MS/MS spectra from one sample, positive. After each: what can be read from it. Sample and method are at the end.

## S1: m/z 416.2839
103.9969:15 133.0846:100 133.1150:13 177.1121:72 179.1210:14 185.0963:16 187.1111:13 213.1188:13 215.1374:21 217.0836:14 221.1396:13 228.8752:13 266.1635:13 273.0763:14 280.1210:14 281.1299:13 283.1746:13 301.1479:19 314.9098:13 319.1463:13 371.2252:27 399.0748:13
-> Losses from the precursor: C2H7N to 371.2252. Retention 183 s.

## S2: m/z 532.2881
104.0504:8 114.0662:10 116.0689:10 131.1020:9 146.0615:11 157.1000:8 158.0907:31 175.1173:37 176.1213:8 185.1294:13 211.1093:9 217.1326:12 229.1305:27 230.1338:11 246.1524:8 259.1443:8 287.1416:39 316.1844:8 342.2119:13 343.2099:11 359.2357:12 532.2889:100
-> Best ion formula, uncertain: C22H42N7O6S+. Confidence 0.66. Retention 184 s.
Peaks:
- 114.0662 = C4H8N3O+
- 157.1000 = C12H13+
- 185.1294 = C9H17N2O2+
- 217.1326 = C13H17N2O+
- 246.1524 = C12H24NO2S+
- 259.1443 = C15H19N2O2+
- 342.2119 = C15H28N5O4+
- 359.2357 = C18H35N2O3S+
- 532.2889 = C22H42N7O6S+ (precursor)

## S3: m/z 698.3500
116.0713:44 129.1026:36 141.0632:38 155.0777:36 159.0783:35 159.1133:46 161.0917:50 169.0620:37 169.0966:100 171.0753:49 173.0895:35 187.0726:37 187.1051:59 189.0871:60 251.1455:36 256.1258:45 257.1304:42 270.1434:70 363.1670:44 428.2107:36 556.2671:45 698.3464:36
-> Fragments with one fitting formula: 161.0917 C6H13N2O3+, 129.1026 C6H13N2O+, 116.0713 C5H10NO2+. Retention 208 s.

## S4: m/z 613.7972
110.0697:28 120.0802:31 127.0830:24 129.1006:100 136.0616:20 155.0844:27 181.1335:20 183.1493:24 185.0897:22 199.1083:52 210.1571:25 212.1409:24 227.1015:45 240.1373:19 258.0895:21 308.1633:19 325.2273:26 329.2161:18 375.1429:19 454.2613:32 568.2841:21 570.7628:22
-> Fragments with one fitting formula: 120.0802 C8H10N+. Retention 218 s.

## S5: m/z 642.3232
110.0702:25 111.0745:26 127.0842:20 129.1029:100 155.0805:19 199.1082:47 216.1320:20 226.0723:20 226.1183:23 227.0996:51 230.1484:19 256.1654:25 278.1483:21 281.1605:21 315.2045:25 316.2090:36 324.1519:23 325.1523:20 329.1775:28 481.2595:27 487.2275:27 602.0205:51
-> Fragments with one fitting formula: 129.1029 C6H13N2O+. Retention 219 s.

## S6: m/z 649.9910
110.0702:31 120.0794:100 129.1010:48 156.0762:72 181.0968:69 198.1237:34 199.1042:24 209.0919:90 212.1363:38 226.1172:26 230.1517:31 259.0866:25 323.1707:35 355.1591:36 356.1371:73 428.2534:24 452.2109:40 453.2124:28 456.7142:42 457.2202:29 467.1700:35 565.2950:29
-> Fragments with one fitting formula: 156.0762 C6H10N3O2+. Retention 229 s.

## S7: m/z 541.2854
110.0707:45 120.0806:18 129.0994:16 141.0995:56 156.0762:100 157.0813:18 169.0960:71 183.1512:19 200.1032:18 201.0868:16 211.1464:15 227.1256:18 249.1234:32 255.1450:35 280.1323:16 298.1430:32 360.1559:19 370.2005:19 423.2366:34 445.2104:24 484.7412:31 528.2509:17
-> Fragments with one fitting formula: 156.0762 C6H10N3O2+, 120.0806 C8H10N+, 110.0707 C5H8N3+. Retention 233 s.

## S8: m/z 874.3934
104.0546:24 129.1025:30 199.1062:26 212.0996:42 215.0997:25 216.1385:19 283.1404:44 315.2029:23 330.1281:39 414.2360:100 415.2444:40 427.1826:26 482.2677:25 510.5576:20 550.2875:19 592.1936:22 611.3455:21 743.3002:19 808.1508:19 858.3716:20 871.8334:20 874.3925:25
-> Likely formula C36H59N9O14S ([M+H]+, ion C36H60N9O14S+). This scan alone may not settle the call. Confidence 0.87. Retention 239 s.
Peaks:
- 129.1025 = C6H13N2O+
- 216.1385 = C14H18NO+
- 874.3925 = C36H60N9O14S+ (precursor)

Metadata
Organism or sample type: Homo sapiens
Mass spectrometer: maXis
Preparation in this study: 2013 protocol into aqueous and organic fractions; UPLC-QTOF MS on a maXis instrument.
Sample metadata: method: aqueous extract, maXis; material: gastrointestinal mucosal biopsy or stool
Study: Human dataset
MassIVE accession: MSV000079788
